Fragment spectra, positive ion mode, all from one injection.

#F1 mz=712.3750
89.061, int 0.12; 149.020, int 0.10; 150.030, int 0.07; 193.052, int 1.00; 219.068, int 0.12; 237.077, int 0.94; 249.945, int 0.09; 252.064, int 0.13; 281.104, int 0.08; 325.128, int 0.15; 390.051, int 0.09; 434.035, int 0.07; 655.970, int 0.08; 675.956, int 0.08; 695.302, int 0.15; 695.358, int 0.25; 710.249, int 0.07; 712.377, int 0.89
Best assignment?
Ion formula probably C32H58NO16+. A better scan would help confirm this. Retention 3.7 min.
Peaks:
- 193.052 C13H7NO+•
- 219.068 C15H9NO+•
- 237.077 C15H11NO2+•
- 252.064 C15H10NO3+
- 325.128 C16H21O7+
- 390.051 C10H16NO15+
- 712.377 C32H58NO16+ (precursor)

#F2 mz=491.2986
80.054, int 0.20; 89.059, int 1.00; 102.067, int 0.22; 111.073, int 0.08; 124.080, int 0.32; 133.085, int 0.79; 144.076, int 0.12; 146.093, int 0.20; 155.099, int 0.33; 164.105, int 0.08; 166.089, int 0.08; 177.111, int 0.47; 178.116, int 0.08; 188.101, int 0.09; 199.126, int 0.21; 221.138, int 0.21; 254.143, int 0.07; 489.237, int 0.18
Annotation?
Ion formula probably C28H43O7+. Another ion of the same compound would help confirm this. Retention 3.8 min.

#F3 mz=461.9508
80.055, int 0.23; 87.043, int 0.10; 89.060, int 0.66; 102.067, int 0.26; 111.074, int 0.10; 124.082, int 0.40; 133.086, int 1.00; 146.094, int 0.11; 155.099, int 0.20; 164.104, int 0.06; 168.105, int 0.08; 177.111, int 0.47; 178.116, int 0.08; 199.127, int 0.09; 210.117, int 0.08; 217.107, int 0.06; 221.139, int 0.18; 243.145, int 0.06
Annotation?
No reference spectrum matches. Formula: undetermined. Fragments with one fitting formula: 89.060 C4H9O2+, 87.043 C4H7O2+. Often a marker: 89.060 (polyethylene glycol unit); isomers are possible. Retention 3.7 min.

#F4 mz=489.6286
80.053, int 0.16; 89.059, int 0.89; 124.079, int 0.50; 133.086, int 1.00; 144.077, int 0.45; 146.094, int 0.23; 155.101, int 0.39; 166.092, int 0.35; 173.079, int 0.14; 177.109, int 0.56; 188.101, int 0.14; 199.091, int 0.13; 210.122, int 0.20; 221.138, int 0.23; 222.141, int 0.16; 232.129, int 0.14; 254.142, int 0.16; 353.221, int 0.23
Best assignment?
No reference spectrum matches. Formula: undetermined. Fragments with one fitting formula: 133.086 C6H13O3+, 89.059 C4H9O2+. Often a marker: 133.086 (polyethylene glycol unit), 89.059 (polyethylene glycol unit); isomers are possible. Retention 3.8 min.

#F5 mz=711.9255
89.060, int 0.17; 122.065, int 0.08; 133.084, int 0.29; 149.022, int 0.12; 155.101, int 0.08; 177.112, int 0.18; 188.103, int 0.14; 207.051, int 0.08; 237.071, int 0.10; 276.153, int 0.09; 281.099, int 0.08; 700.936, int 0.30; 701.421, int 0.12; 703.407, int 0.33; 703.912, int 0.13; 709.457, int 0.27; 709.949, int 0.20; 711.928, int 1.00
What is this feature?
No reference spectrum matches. Formula: undetermined. Fragments with one fitting formula: 89.060 C4H9O2+. Often a marker: 89.060 (polyethylene glycol unit); isomers are possible. Retention 3.7 min.

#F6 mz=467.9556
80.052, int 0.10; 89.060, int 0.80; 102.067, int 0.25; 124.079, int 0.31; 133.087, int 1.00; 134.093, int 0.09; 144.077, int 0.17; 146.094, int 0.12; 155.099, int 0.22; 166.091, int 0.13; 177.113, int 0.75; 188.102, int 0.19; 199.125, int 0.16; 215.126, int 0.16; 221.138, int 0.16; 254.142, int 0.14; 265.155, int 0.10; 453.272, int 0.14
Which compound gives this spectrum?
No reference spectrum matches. Formula: undetermined. Fragments with one fitting formula: 133.087 C6H13O3+, 89.060 C4H9O2+. Often a marker: 133.087 (polyethylene glycol unit), 89.060 (polyethylene glycol unit); isomers are possible. Retention 3.7 min.

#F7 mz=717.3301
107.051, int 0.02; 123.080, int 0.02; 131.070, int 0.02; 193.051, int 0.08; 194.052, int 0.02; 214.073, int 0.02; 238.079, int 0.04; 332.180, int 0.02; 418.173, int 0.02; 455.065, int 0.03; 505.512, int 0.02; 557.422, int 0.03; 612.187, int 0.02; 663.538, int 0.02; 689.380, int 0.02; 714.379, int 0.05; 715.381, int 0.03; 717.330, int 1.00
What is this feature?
Ion formula probably C32H54NaO16+. Another ion of the same compound would help confirm this. Retention 3.7 min.

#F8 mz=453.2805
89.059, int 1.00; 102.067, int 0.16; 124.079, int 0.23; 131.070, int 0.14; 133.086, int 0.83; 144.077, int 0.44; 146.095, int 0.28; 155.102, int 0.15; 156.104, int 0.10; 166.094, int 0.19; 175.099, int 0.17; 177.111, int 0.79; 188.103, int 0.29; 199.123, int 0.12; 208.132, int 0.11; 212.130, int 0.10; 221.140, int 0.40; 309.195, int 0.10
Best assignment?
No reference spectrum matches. Formula: undetermined. Fragments with one fitting formula: 133.086 C6H13O3+, 89.059 C4H9O2+. Often a marker: 133.086 (polyethylene glycol unit), 89.059 (polyethylene glycol unit); isomers are possible. Retention 3.7 min.

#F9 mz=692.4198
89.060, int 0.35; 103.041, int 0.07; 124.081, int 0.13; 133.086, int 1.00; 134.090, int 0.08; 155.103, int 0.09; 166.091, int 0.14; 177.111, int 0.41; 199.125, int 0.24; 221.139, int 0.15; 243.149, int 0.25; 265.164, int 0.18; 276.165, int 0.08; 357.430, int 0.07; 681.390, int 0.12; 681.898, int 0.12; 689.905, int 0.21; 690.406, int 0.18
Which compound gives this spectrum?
Ion formula probably C34H62NO13+. A better scan would help confirm this. Retention 3.7 min.
Peaks:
- 89.060 C4H9O2+
- 133.086 C6H13O3+
- 177.111 C8H17O4+
- 221.139 C10H21O5+
- 265.164 C12H25O6+

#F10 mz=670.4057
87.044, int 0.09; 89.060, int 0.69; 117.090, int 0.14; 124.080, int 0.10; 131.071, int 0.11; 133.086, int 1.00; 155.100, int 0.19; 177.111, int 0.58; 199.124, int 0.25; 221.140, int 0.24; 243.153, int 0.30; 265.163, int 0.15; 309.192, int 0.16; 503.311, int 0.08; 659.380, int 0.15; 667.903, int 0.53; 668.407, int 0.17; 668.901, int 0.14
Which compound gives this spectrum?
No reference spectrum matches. Formula: undetermined. Fragments with one fitting formula: 131.071 C6H11O3+, 89.060 C4H9O2+, 87.044 C4H7O2+. Often a marker: 89.060 (polyethylene glycol unit); isomers are possible. Retention 3.7 min.

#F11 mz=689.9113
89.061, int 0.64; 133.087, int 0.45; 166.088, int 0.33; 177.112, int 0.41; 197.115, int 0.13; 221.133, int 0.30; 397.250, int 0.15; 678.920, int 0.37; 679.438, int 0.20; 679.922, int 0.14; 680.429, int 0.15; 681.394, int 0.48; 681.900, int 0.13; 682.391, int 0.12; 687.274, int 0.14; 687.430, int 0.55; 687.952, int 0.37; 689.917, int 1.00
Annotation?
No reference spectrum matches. Formula: undetermined. Fragments with one fitting formula: 133.087 C6H13O3+, 89.061 C4H9O2+. Often a marker: 133.087 (polyethylene glycol unit), 89.061 (polyethylene glycol unit); isomers are possible. Retention 3.7 min.

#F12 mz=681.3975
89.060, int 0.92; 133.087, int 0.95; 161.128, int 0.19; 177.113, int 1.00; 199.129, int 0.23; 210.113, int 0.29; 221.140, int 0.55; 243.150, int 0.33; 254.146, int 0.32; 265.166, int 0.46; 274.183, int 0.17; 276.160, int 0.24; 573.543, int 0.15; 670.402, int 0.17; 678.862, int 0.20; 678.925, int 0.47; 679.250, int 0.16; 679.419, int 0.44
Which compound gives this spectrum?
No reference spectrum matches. Formula: undetermined. Fragments with one fitting formula: 133.087 C6H13O3+, 89.060 C4H9O2+. Often a marker: 133.087 (polyethylene glycol unit), 89.060 (polyethylene glycol unit); isomers are possible. Retention 3.7 min.

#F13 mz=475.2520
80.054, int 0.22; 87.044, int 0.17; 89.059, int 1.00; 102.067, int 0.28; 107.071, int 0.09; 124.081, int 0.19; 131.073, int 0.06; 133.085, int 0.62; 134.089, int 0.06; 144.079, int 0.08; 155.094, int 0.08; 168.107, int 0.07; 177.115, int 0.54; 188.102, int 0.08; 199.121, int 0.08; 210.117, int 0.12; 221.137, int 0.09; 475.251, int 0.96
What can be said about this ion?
Ion C21H40NaO10+, likely [M+Na]+ of C21H40O10; structure open. Another ion of the same compound would help confirm this. Retention 3.7 min.
Peaks:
- 87.044 C4H7O2+
- 89.059 C4H9O2+
- 133.085 C6H13O3+
- 221.137 C10H21O5+
- 475.251 C21H40NaO10+ (precursor)

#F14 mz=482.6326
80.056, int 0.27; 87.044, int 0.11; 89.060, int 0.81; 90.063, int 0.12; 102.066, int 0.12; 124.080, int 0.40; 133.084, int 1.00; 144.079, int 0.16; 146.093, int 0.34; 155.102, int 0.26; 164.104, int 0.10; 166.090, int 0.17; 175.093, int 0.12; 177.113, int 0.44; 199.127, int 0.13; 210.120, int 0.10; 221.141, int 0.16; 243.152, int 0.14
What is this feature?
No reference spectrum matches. Formula: undetermined. Fragments with one fitting formula: 89.060 C4H9O2+, 87.044 C4H7O2+. Often a marker: 89.060 (polyethylene glycol unit); isomers are possible. Retention 3.8 min.

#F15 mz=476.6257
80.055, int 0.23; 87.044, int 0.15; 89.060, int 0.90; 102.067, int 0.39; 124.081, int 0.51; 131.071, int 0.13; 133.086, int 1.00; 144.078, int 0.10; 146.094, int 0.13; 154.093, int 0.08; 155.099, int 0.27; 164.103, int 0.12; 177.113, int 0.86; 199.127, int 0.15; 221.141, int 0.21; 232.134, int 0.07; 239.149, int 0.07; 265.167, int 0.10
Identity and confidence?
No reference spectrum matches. Formula: undetermined. Fragments with one fitting formula: 133.086 C6H13O3+, 89.060 C4H9O2+, 87.044 C4H7O2+. Often a marker: 133.086 (polyethylene glycol unit), 89.060 (polyethylene glycol unit); isomers are possible. Retention 3.8 min.

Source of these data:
Source: Homo sapiens
MS platform: maXis impact HD
Method: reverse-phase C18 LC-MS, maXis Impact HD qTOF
Material: stool (fecal swab)
Extract: 90% ethanol-water
Data set: American Gut Phase 1 - Metabolomics
